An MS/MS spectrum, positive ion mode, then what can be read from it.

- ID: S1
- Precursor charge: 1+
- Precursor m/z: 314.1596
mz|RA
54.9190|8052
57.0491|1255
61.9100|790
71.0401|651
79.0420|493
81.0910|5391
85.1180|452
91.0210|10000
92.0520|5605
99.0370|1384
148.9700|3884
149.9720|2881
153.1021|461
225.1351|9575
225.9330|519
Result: Ion formula probably C15H24NO6+. This scan alone may not settle the call. Some main peaks are unassigned, so the spectrum may be mixed. tR 20.5 min.

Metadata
Sample origin: Homo sapiens
Mass spectrometer: Orbitrap Eclipse
Study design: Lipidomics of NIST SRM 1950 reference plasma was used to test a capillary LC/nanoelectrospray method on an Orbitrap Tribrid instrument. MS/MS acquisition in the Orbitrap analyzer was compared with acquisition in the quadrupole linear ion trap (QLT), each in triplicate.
Method: MS/MS in quadrupole linear ion trap
Material: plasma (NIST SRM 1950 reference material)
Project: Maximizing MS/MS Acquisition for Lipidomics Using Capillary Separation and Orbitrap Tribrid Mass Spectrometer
